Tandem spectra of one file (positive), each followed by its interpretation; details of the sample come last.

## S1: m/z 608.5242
57.0390 5
90.9764 8
108.0002 6
209.1175 88 C12H17O3+
237.1118 100 C13H17O4+
293.1750 33 C17H25O4+
297.6949 7
424.7444 7
441.6648 8
507.4044 8 C31H55O5+ (loss of C6H15N)
Interpretation: Tentative composition C37H70NO5+. Observed at 243 s.

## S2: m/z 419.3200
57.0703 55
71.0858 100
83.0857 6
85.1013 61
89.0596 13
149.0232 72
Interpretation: Formula candidates: C23H47O4S+, score 0.30. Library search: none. Observed at 184 s.

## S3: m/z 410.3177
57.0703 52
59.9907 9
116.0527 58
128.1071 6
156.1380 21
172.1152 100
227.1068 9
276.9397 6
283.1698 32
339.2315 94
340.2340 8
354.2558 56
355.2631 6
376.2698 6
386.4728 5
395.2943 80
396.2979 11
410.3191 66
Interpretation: Neutral losses: C4H8 to 354.2558. No confident formula. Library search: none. Observed at 183 s.

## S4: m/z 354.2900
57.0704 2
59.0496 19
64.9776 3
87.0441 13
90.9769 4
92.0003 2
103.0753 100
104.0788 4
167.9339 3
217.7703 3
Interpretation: No confident formula. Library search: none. Observed at 255 s.

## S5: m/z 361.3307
57.0703 43 C4H9+
58.0077 6
66.0855 6
71.0858 41 C5H11+
85.1012 10 C6H13+
89.0598 100
108.9650 6
133.0862 12
151.0964 29 C6H15O4+
Interpretation: Tentatively 2-[2-(2-pentadecoxyethoxy)ethoxy]ethanol, CCCCCCCCCCCCCCCOCCOCCOCCO or a related isomer (C21H44O4, [M+H]+). Observed at 177 s.
Structure candidates for C21H44O4 [M+H]+, most likely first: 2-[2-(2-pentadecoxyethoxy)ethoxy]ethanol, CCCCCCCCCCCCCCCOCCOCCOCCO 0.38; other 0.62

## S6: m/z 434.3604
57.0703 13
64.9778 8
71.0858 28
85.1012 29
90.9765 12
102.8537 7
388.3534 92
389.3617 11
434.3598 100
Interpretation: Neutral losses: CH2O2 to 388.3534. Formula candidates: C22H48N3O5+, score 0.19. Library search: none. Observed at 193 s.

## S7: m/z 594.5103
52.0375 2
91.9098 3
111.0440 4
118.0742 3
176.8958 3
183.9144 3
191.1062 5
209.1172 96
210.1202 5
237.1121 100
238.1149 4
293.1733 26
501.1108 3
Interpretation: Formula candidates: C36H68NO5+, score 0.75. Top candidate: [M+NH4]+ of C36H64O5. Assuming C36H68NO5+: peaks explained: 293.1733 C17H25O4+, 237.1121 C13H17O4+, 209.1172 C12H17O3+, 191.1062 C12H15O2+. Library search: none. Observed at 243 s.

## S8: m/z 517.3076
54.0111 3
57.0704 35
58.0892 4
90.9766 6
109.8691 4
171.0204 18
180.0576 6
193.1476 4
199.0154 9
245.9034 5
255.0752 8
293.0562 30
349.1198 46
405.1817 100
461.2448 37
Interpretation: Neutral losses: C4H8 to 461.2448. No confident formula. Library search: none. Observed at 178 s.

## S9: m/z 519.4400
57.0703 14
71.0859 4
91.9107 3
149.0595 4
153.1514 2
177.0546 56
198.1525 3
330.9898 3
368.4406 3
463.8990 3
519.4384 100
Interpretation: No confident formula. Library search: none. Observed at 237 s.

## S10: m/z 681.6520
57.0505 5
68.0515 5
82.8755 8
100.1119 100 C6H14N+
116.8998 6
117.1388 9 C6H17N2+
141.8619 6
314.1575 7
364.3567 16 C24H46NO+
381.3842 91 C24H49N2O+
382.3865 9
464.4135 7
563.1785 7
645.6317 30 C42H81N2O2+ (loss of 2 H2O)
Interpretation: Tentatively CCCCCCC(O)CCCCCCCCCCC(=O)NCCCCCCNC(=O)CCCCCCCCCCC(O)CCCCCC or a related isomer (C42H84N2O4, [M+H]+). Likely class: Fatty Acyls. Observed at 204 s.
Structure candidates for C42H84N2O4 [M+H]+, most likely first: CCCCCCC(O)CCCCCCCCCCC(=O)NCCCCCCNC(=O)CCCCCCCCCCC(O)CCCCCC 0.57; other 0.43

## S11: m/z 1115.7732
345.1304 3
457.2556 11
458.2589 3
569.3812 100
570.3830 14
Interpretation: Tentative composition C66H108NaO12+. Some main peaks are unassigned, so the spectrum may be mixed. Observed at 227 s.

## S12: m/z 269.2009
57.0703 5 C4H9+
67.0552 3
81.0699 4 C6H9+ (loss of C12H16N2)
88.0748 3
95.0857 4 C7H11+ (loss of C11H14N2)
109.1012 4 C8H13+ (loss of C10H12N2)
162.1319 3
185.2081 3
186.1031 3
210.1279 4 C15H16N+ (loss of C3H9N)
227.1298 5
228.2322 4
234.1219 3
242.1902 12 C17H24N+ (loss of HCN)
269.2011 100 precursor
Interpretation: Tentative composition C18H25N2+. Observed at 183 s.
Structure candidates for C18H24N2 [M+H]+, most likely first: [C-]#[N+]C(C#N)=C1C2CCC(C)CC2C2CC(C)CCC12 0.16; [C-]#[N+]C(C#N)=C1C2CC(C)CCC2C2CCC(C)CC12 0.10; 1-(4-phenylpiperidin-1-yl)cyclohexane-1-carbonitrile, N#CC1(N2CCC(c3ccccc3)CC2)CCCCC1 0.03; other 0.71

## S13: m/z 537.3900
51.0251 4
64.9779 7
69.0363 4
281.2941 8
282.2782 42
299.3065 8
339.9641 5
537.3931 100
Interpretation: Formula candidates: C30H53N2O6+, score 0.16. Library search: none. Observed at 239 s.

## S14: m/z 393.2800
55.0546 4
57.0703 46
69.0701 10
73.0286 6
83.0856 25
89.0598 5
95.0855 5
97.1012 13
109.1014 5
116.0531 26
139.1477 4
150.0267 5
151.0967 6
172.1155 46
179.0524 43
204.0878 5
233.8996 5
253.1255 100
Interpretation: No confident formula. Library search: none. Observed at 177 s.

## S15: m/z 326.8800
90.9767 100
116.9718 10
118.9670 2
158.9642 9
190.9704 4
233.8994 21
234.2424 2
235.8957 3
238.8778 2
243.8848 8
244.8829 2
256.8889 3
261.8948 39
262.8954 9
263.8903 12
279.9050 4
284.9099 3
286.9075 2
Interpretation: Reads as inorganic or metal-containing ion. Observed at 220 s.

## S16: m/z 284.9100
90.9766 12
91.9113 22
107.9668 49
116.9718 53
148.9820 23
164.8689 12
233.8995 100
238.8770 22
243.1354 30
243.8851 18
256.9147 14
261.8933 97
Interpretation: Reads as inorganic or metal-containing ion. Observed at 243 s.

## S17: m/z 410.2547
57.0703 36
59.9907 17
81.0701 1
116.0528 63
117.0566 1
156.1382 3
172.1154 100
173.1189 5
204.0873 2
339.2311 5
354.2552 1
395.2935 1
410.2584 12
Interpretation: Formula candidates: C23H40NOS2+, score 0.47. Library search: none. Observed at 180 s.

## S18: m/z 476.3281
57.0703 29 C4H9+
83.0857 4
89.0597 5
97.1014 4
180.1147 4
235.0520 31 C12H12O3P+
251.0482 6
283.2635 4
291.1136 53 C16H20O3P+ (loss of C12H27N)
298.7632 3
307.1085 5
309.2787 19
347.1770 100 C20H28O3P+ (loss of C8H19N)
348.1833 4
403.2383 42 C24H36O3P+ (loss of C4H11N)
408.1694 3
454.0970 3
459.3026 17 C28H44O3P+ (loss of NH3)
Interpretation: Tentative composition C28H47NO3P+. Observed at 177 s.
Structure candidates for C28H43O3P [M+NH4]+, most likely first: bis(2,4-ditert-butylphenyl) hydrogen phosphite, CC(C)(C)c1ccc(OP(O)Oc2ccc(C(C)(C)C)cc2C(C)(C)C)c(C(C)(C)C)c1 0.29; other 0.71

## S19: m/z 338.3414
55.0547 24 C4H7+
57.0703 60 C4H9+
69.0702 78 C5H9+
71.0858 45 C5H11+
81.0700 50 C6H9+
83.0856 87 C6H11+
95.0855 55 C7H11+
97.1011 84 C7H13+
100.0756 27 C5H10NO+
109.1011 35 C8H13+
111.1167 39 C8H15+
114.0913 27 C6H12NO+
121.1011 34 C9H13+
135.1167 43 C10H15+
149.1324 28 C11H17+ (loss of C11H27NO)
303.3040 37 C22H39+ (loss of H2O + NH3)
321.3148 44 C22H41O+ (loss of NH3)
338.3412 100 precursor
Interpretation: C22H44NO+; most likely C22H43NO as [M+H]+. No structure assigned. Observed at 177 s.

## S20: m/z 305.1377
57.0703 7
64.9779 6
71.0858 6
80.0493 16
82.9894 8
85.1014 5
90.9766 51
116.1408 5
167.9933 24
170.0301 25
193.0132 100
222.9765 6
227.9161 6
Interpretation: No confident formula. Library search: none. Observed at 227 s.

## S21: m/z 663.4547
54.9607 4
57.0703 79 C4H9+
71.0369 4
71.0859 4 C5H11+
91.9129 6
171.1765 4
294.1551 5
323.2559 5
327.0786 36
383.1413 42 C22H24O4P+
439.2047 51 C26H32O4P+
440.2022 9
495.2658 100 C30H40O4P+ (loss of C12H24)
551.3302 44 C34H48O4P+ (loss of C8H16)
552.3347 5
607.3871 10 C38H56O4P+ (loss of C4H8)
Interpretation: [M+H]+ of C42H63O4P; probably Tris(2,4-di-tert-butylphenyl)phosphate, CC(C)(C)c1ccc(OP(=O)(Oc2ccc(C(C)(C)C)cc2C(C)(C)C)Oc2ccc(C(C)(C)C)cc2C(C)(C)C)c(C(C)(C)C)c1 or a near isomer. Observed at 223 s.
Structure candidates for C42H63O4P [M+H]+, most likely first: Tris(2,4-di-tert-butylphenyl)phosphate, CC(C)(C)c1ccc(OP(=O)(Oc2ccc(C(C)(C)C)cc2C(C)(C)C)Oc2ccc(C(C)(C)C)cc2C(C)(C)C)c(C(C)(C)C)c1 0.30; tris(3,5-ditert-butylphenyl) phosphate, CC(C)(C)c1cc(OP(=O)(Oc2cc(C(C)(C)C)cc(C(C)(C)C)c2)Oc2cc(C(C)(C)C)cc(C(C)(C)C)c2)cc(C(C)(C)C)c1 0.05; tris[2-(2,4,4-trimethylpentan-2-yl)phenyl] phosphate, CC(C)(C)CC(C)(C)c1ccccc1OP(=O)(Oc1ccccc1C(C)(C)CC(C)(C)C)Oc1ccccc1C(C)(C)CC(C)(C)C 0.05; other 0.60

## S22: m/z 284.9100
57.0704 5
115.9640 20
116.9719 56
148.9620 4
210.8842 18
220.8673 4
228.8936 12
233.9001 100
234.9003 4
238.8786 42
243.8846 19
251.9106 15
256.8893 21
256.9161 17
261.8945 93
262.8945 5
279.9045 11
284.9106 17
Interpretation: Reads as inorganic or metal-containing ion. Observed at 178 s.

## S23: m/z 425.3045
57.0703 100 C4H9+
69.0702 9 C5H9+
71.0859 6 C5H11+
81.0699 6 C6H9+
85.1011 6 C6H13+
107.0490 5 C7H7O+
109.1011 7 C8H13+
203.1434 7 C14H19O+
211.1107 7 C15H15O+
219.1742 7 C15H23O+
245.1538 5 C16H21O2+ (loss of C12H20O)
267.1733 5 C19H23O+ (loss of C9H18O2)
285.1848 7 C19H25O2+ (loss of C9H16O)
341.2480 7 C23H33O2+ (loss of C5H8O)
353.2472 5 C24H33O2+ (loss of C4H8O)
368.2755 5
369.2423 18 C24H33O3+ (loss of C4H8)
425.3041 24 precursor
Interpretation: Tentative composition C28H41O3+. Observed at 177 s.

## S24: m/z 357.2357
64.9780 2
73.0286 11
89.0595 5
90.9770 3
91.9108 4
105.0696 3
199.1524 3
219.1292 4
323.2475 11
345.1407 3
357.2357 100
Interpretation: Neutral losses: H2S to 323.2475. No confident formula. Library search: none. Observed at 193 s.

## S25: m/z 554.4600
57.0704 18 C4H9+
63.0269 3
69.0699 5 C5H9+
71.0858 30 C5H11+
83.0852 4 C6H11+
85.1014 10 C6H13+
89.0598 100
97.1011 4
122.9065 4
133.0857 49
169.9958 5
177.1129 9
199.1331 5 C11H19O3+
278.1494 5
300.1252 5
311.2938 5
327.1994 7 C14H31O8+
357.3524 5
Interpretation: Tentatively CCCCCCCCCCCCCCCOCCOCCOCCOCCOCCOCCOCCO or a related isomer (C29H60O8, [M+NH4]+). Observed at 178 s.
Structure candidates for C29H60O8 [M+NH4]+, most likely first: CCCCCCCCCCCCCCCOCCOCCOCCOCCOCCOCCOCCO 0.63; other 0.37

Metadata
Mass spectrometer: Q Exactive
Run type: blank
Method: C18 RP-UHPLC positive, Q Exactive
Data set: cheese cultures - Jan 2018
Tags: cheese, bacteria, fungi, untargeted
Repository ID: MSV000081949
